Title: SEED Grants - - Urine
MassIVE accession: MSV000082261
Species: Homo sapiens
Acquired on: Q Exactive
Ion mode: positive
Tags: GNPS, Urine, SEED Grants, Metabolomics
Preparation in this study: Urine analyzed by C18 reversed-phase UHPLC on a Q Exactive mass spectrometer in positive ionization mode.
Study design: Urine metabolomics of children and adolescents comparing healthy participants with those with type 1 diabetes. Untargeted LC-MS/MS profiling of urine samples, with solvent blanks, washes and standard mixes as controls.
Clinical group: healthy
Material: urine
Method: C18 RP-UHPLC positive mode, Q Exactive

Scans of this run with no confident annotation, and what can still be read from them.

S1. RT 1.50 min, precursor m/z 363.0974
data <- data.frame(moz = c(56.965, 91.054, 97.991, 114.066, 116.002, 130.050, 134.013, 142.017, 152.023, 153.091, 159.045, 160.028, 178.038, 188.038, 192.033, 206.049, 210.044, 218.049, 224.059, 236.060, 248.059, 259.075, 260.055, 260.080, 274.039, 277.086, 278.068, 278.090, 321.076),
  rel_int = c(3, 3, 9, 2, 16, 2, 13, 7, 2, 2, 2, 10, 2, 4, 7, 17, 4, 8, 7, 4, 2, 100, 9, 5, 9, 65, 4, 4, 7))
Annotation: Probably not a sample metabolite as such: calcium adduct ion, CaC14H19N4O5+.

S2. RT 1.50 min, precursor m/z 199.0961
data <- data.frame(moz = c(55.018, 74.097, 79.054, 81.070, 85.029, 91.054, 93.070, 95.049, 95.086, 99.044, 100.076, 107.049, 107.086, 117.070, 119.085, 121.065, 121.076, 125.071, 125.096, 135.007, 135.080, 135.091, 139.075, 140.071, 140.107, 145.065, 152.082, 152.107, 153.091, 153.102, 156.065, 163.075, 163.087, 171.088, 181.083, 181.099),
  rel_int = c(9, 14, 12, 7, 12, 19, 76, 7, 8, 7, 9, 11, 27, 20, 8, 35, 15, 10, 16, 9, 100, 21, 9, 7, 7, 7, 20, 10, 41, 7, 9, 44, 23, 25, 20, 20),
  label = c("C3H3O+", NA, "C6H7+", "C6H9+", "C4H5O2+", "C7H7+", "C7H9+", "C6H7O+", "C7H11+", "C5H7O2+", NA, "C7H7O+", "C8H11+", "C9H9+", "C9H11+", "C8H9O+", NA, NA, "C8H13O+", NA, "C9H11O+", NA, "C8H11O2+", NA, NA, "C10H9O+", NA, NA, "C9H13O2+", NA, NA, "C10H11O2+", NA, NA, NA, NA))
Annotation: C10H15O4+; most likely C10H14O4 as [M+H]+. No structure assigned.

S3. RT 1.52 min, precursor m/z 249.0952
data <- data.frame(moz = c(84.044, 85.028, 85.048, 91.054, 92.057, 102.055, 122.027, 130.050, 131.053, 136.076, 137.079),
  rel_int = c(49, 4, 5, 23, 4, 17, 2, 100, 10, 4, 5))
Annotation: Tentative composition C13H14NO4+. The selected precursor is its M+1 isotope peak.

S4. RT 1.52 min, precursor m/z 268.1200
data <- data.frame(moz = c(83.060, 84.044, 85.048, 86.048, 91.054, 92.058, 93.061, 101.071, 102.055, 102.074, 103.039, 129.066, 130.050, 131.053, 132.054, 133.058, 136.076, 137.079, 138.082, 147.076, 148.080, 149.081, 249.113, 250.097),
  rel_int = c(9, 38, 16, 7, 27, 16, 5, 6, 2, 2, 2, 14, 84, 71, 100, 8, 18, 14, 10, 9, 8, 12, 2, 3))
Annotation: Small ions: 136.076 C8H10NO+, 130.050 C5H8NO3+, 101.071 C4H9N2O+, 91.054 C7H7+, 84.044 C4H6NO+, 83.060 C4H7N2+.

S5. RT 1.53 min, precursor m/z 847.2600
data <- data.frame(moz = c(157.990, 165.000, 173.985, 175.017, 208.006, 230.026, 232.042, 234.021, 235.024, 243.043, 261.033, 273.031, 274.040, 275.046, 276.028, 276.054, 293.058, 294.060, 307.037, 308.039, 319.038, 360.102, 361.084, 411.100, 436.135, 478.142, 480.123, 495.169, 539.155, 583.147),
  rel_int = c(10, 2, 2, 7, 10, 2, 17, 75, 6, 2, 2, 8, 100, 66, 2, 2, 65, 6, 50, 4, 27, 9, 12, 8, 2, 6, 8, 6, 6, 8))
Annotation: Tentatively N6-Threonylcarbamoyladenosine, CC(O)C(NC(=O)Nc1ncnc2c1ncn2C1OC(CO)C(O)C1O)C(=O)O or a related isomer (C15H20N6O8, [2M+Na]+). This ion alone may not settle the call.

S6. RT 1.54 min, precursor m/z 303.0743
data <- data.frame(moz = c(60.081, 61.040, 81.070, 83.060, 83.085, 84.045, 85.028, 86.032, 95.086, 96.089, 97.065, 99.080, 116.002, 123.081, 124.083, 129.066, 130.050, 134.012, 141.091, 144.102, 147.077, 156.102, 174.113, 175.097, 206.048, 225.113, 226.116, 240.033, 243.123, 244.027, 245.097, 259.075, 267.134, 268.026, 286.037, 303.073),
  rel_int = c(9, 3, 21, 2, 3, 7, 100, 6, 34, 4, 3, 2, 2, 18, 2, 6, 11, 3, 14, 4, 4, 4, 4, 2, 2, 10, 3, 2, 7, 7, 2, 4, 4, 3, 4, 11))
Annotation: Small ions: 141.091 C8H13O2+, 130.050 C5H8NO3+, 129.066 C5H9N2O2+, 123.081 C8H11O+, 95.086 C7H11+, 85.028 C4H5O2+, 84.045 C4H6NO+, 81.070 C6H9+, 60.081 C3H10N+.

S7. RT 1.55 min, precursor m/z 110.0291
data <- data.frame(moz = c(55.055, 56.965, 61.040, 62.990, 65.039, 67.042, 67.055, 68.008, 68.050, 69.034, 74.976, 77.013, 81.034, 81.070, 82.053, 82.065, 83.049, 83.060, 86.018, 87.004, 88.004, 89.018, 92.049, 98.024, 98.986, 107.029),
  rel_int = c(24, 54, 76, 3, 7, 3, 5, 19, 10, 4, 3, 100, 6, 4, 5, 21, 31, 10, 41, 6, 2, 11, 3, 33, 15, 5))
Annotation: Unknown.

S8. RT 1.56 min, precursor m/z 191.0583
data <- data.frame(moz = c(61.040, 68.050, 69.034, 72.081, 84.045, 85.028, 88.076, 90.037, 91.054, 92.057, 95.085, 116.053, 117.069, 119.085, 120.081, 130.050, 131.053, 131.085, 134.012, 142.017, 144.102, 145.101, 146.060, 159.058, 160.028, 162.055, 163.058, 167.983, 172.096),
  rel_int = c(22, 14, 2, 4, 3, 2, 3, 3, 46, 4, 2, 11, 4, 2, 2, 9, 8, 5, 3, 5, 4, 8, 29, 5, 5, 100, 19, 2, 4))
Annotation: Small ions: 68.050 C4H6N+.

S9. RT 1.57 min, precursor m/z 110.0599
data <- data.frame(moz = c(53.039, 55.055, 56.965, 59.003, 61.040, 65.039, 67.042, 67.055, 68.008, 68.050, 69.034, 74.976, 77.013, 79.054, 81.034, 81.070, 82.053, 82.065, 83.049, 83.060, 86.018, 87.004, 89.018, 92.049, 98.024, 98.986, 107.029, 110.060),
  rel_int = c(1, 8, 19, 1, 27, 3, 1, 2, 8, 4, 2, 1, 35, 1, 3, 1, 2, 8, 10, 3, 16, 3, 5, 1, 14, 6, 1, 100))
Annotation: Tentative composition C6H8NO+.

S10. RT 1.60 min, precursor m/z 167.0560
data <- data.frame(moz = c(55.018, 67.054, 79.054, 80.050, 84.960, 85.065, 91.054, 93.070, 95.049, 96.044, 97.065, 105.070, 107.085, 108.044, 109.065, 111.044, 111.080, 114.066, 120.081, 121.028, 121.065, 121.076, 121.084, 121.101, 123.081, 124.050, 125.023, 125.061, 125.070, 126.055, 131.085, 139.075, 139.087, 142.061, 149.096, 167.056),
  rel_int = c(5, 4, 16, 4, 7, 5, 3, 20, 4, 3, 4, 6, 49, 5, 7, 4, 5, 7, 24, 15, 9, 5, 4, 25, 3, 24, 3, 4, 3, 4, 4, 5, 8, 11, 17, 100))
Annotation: C6H7N4O2+; most likely C6H6N4O2 as [M+H]+. No structure assigned.

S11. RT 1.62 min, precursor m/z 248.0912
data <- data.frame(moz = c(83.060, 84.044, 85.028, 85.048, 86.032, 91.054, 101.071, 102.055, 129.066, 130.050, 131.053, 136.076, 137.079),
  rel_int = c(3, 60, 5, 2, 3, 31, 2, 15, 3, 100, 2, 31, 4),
  label = c(NA, "C4H6NO+", "C4H5O2+", NA, NA, "C7H7+", NA, "C4H8NO2+", NA, "C5H8NO3+", NA, "C8H10NO+", NA))
Annotation: Tentatively N-Phenylacetylglutamic acid, O=C(O)CCC(NC(=O)Cc1ccccc1)C(=O)O or a related isomer (C13H15NO5, [M+H-H2O]+). Class: Carboxylic acids and derivatives.
Ranked candidates for C13H15NO5 [M+H-H2O]+: N-Phenylacetylglutamic acid, O=C(O)CCC(NC(=O)Cc1ccccc1)C(=O)O (45%); something else (55%)

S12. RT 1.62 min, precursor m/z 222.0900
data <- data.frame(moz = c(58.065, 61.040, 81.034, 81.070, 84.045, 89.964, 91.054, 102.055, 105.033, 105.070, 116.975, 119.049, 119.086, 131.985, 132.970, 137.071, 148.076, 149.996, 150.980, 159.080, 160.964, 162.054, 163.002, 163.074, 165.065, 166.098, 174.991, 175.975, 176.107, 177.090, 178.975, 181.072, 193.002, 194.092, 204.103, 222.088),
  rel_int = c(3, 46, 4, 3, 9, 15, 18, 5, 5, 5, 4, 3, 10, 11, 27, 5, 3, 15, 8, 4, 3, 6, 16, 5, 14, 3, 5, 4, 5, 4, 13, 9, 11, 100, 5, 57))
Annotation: Small ions: 119.086 C9H11+, 102.055 C4H8NO2+, 91.054 C7H7+, 84.045 C4H6NO+.

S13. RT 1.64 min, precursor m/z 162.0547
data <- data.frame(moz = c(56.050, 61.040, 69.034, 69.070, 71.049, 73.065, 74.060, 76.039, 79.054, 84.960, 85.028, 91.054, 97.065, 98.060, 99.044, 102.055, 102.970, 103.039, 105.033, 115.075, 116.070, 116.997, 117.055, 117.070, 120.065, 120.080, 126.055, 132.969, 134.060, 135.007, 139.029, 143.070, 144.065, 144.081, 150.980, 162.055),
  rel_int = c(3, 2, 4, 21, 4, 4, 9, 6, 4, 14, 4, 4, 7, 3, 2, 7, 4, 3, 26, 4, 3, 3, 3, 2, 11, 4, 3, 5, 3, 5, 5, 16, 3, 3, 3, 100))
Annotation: Ion formula C9H8NO2+; adduct and structure open.

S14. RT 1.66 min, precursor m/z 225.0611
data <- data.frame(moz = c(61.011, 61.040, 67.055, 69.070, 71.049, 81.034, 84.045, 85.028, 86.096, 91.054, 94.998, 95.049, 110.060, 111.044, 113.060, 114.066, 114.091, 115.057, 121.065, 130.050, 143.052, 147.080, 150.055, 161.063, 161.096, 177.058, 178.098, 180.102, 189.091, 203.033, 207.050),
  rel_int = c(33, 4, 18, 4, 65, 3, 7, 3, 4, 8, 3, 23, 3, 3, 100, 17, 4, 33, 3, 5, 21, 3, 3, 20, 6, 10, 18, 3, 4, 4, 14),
  label = c("C2H5S+", NA, "C5H7+", "C5H9+", "C4H7O+", NA, NA, NA, NA, "C7H7+", NA, "C6H7O+", NA, NA, "C6H9O2+", NA, NA, "C6H11S+", NA, NA, "C7H11OS+", NA, NA, "C7H13O2S+", NA, "C7H13O3S+", NA, NA, NA, NA, "C8H15O2S2+"))
Annotation: C8H17O3S2+; most likely C8H16O3S2 as [M+H]+. No structure assigned.

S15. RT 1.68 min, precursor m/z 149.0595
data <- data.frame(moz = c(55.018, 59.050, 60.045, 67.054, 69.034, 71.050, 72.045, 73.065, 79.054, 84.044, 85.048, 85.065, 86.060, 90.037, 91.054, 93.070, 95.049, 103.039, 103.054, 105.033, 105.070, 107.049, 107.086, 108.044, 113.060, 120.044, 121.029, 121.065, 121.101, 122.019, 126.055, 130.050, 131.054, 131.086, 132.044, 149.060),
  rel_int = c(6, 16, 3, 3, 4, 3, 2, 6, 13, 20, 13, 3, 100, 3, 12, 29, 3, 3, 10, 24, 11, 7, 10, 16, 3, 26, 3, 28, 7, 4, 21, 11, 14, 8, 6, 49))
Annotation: Ion formula C9H9O2+; adduct and structure open.

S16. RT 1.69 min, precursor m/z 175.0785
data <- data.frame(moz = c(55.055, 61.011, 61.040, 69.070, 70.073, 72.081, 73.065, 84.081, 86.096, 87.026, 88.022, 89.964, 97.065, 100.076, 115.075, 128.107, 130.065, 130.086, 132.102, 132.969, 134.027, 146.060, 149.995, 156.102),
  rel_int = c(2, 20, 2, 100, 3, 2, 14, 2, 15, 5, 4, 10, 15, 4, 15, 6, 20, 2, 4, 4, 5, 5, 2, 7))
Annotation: Small ions: 115.075 C6H11O2+, 97.065 C6H9O+, 73.065 C4H9O+, 69.070 C5H9+.
